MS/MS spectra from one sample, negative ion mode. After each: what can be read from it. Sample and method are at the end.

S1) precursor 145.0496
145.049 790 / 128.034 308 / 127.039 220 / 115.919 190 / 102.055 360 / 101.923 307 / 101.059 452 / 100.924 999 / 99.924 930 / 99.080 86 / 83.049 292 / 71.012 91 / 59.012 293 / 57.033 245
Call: Neutral losses: CO2 to 101.059. By mass alone: 71.012 C3H3O2-, 59.012 C2H3O2-, 57.033 C3H5O-. No formula scored well. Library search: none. The spectrum may be mixed. Retention time: 377 s. Energy setting: 30.

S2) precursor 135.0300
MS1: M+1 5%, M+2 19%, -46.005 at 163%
135.030 999 "C5H3N4O- (precursor)" / 107.035 16 "C4H3N4-" / 99.924 19 / 92.024 362 "C4H2N3-"
Call: Tentative composition C5H3N4O-. This scan alone may not settle the call. Confidence 0.80. Retention time: 382 s. Energy setting: 30.

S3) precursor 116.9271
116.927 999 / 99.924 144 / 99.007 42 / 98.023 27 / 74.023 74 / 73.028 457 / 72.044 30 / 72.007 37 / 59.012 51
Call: No formula scored well. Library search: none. Retention time: 382 s. Energy setting: 30.

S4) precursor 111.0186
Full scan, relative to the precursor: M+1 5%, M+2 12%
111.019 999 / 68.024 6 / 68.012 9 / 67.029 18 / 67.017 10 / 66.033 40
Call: Likely formula C4H4N2O2 ([M-H]-, ion C4H3N2O2-). Retention time: 383 s. Energy setting: 30.

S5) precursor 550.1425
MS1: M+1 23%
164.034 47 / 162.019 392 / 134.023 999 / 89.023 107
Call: By mass alone: 89.023 C3H5O3-. Tentative formulas, best first: C21H28NO16-, score 0.20. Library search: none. Retention time: 388 s. Energy setting: 30.

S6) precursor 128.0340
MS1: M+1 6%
128.034 999 "C5H6NO3- (precursor)" / 101.023 15 "C4H5O3-" / 85.028 41 "C4H5O2-" / 84.044 15 "C4H6NO-" / 82.028 26 "C4H4NO-"
Call: Ion formula C5H6NO3-; adduct and structure open. This scan alone may not settle the call. Confidence 0.90. Retention time: 377 s. Energy setting: 30.

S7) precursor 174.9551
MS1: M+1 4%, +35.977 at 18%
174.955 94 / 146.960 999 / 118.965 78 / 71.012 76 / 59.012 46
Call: Reads as inorganic or metal-containing ion. Confidence 0.80. Retention time: 388 s. Energy setting: 30.

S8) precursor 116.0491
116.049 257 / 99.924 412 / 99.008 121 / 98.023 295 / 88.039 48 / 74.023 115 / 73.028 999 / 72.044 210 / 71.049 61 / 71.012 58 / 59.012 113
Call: No formula scored well. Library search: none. The spectrum may be mixed. Retention time: 379 s. Energy setting: 30.

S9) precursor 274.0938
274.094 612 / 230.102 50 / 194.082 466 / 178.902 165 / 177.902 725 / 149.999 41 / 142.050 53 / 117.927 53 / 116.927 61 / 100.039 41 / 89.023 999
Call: By mass alone: 142.050 C6H8NO3-, 89.023 C3H5O3-. No formula scored well. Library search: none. The spectrum may be mixed. Retention time: 378 s. Energy setting: 30.

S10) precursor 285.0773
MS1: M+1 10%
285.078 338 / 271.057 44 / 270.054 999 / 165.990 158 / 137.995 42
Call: Reads as iron adduct ion (FeC13H20NONa-). Confidence 0.64. Retention time: 384 s. Energy setting: 30.

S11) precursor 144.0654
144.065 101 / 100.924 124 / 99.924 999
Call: Ion formula C6H10NO3-; adduct and structure open. Some main peaks are unassigned, so the spectrum may be mixed. The spectrum may be mixed. Retention time: 384 s. Energy setting: 30.

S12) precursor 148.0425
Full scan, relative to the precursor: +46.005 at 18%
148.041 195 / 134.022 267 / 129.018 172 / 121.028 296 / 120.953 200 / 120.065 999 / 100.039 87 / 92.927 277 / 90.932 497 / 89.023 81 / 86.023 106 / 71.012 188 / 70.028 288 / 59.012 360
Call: By mass alone: 86.023 C3H4NO2-, 71.012 C3H3O2-, 70.028 C3H4NO-, 59.012 C2H3O2-. No formula scored well. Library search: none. Retention time: 380 s. Energy setting: 30.

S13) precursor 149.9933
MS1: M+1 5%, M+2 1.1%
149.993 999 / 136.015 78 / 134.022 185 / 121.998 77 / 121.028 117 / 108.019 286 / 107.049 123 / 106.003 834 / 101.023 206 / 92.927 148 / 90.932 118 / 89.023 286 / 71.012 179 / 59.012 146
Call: Neutral losses: CO2 to 106.003. By mass alone: 89.023 C3H5O3-, 71.012 C3H3O2-, 59.012 C2H3O2-. No formula scored well. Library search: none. Retention time: 376 s. Energy setting: 30.

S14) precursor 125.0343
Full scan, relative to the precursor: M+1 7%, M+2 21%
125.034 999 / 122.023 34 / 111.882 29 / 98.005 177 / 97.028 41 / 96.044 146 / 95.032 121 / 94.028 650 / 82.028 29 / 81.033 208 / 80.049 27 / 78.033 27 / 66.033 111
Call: Likely formula C5H6N2O2 ([M-H]-, ion C5H5N2O2-). Retention time: 374 s. Energy setting: 30.

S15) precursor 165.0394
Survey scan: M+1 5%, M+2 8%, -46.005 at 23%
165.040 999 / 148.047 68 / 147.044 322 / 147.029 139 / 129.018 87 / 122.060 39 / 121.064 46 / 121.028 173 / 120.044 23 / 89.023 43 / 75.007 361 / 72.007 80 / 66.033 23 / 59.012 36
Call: Ion formula C5H9O6-; adduct and structure open. Retention time: 383 s. Energy setting: 30.

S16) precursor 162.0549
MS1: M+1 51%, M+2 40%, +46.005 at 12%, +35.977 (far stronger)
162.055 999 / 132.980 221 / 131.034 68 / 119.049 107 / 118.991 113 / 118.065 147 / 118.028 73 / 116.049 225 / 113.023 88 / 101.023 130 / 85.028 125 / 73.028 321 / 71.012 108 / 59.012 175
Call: Neutral losses: HNCO to 119.049, CO2 to 118.065, CH2O2 to 116.049. By mass alone: 118.065 C8H8N-. No formula scored well. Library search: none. Retention time: 387 s. Energy setting: 30.

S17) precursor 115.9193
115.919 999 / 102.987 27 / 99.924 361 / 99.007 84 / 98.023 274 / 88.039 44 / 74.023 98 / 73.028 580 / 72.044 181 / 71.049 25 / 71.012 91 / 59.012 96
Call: No formula scored well. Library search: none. The spectrum may be mixed. Retention time: 387 s. Energy setting: 30.

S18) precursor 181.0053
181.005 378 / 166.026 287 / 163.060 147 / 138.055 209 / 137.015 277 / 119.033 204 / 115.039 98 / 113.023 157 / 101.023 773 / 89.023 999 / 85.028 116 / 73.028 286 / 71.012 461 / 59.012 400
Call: Ion formula C9H6ClO2-; adduct and structure open. The spectrum may be mixed. Retention time: 387 s. Energy setting: 30.

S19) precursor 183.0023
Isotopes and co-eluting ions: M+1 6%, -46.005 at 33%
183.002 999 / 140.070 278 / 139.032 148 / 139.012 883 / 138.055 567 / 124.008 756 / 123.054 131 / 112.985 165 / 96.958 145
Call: Ion formula C9H6ClO2-; adduct and structure open. What was isolated is the M+2 isotope of that ion. Retention time: 388 s. Energy setting: 30.

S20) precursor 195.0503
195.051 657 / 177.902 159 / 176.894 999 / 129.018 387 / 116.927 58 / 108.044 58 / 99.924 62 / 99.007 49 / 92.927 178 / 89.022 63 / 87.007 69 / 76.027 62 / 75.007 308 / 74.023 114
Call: Ion formula C6H11O7-; adduct and structure open. The spectrum may be mixed. Retention time: 379 s. Energy setting: 30.

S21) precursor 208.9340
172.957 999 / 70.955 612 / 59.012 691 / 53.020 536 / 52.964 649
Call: Reads as inorganic or metal-containing ion. Confidence 0.65. Retention time: 388 s. Energy setting: 30.

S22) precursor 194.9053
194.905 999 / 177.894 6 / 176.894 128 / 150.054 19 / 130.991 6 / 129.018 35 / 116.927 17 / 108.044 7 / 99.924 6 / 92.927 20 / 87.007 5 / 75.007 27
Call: Reads as inorganic or metal-containing ion. Confidence 0.80. Retention time: 389 s. Energy setting: 30.

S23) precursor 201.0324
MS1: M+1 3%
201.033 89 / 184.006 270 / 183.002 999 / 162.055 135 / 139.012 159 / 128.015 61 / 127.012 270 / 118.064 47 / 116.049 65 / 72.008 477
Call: By mass alone: 139.012 C5H3N2O3-, 72.008 C2H2NO2-. No formula scored well. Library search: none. Retention time: 387 s. Energy setting: 30.

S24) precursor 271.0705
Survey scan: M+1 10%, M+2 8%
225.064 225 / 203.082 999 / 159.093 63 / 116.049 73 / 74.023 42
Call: Neutral losses: CH2O2 to 225.064. Tentative formulas, best first: C14H11N2O4-, score 0.88. Assuming C14H11N2O4-: fragment formulas: 225.064 C13H9N2O2-, 116.049 C8H6N-, 74.023 C2H4NO2-. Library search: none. Retention time: 378 s. Energy setting: 30.

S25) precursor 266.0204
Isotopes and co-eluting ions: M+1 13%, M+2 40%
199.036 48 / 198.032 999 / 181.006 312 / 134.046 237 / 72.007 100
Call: By mass alone: 72.007 C2H2NO2-. Tentative formulas, best first: C12H9ClNO4-, score 0.37. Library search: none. Retention time: 388 s. Energy setting: 30.

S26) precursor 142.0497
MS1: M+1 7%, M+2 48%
142.050 999 "C6H8NO3- (precursor)" / 114.055 33 "C5H8NO2-" / 100.039 87 "C4H6NO2-" / 99.044 33 "C5H7O2-" / 98.060 41 "C5H8NO-" / 98.023 44 "C4H4NO2-" / 97.930 266 / 85.028 41 "C4H5O2-" / 71.048 18 / 71.012 38 "C3H3O2-" / 58.899 17
Call: Likely formula C6H9NO3 ([M-H]-, ion C6H8NO3-). Confidence 0.82. Retention time: 384 s. Energy setting: 30.

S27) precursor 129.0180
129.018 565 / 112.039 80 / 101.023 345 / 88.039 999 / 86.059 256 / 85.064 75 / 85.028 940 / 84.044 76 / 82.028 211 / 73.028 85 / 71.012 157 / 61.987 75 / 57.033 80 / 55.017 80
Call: Tentative composition C5H5O4-. May be an in-source fragment. The spectrum may be mixed. Retention time: 376 s. Energy setting: 30.

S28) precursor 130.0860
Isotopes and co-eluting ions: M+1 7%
130.086 999 "C6H12NO2- (precursor)" / 113.023 21 / 112.039 25 / 102.987 98 / 101.023 20 / 88.039 124 "C3H6NO2-" / 87.044 44 "C4H7O2-" / 86.060 27 "C4H8NO-" / 85.064 18 "C5H9O-" / 85.028 42 "C4H5O2-" / 75.007 17 / 73.028 44 "C3H5O2-" / 71.012 19 "C3H3O2-" / 57.033 16 "C3H5O-"
Call: Likely formula C6H13NO2 ([M-H]-, ion C6H12NO2-). Confidence 0.86. Retention time: 389 s. Energy setting: 30.

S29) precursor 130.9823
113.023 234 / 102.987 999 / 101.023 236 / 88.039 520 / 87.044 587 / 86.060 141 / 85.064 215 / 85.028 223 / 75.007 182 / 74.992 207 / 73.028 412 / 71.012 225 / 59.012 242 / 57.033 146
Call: Neutral losses: CO to 102.987. No formula scored well. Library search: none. The spectrum may be mixed. Retention time: 380 s. Energy setting: 30.

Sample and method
Organism or sample type: Mus musculus
MS platform: Thermo Q Exactive Orbitrap
Sample: treatment: sham surgery; strain: C57BL/6; time: day 21 after surgery; method: negative mode; material: kidney
Dataset: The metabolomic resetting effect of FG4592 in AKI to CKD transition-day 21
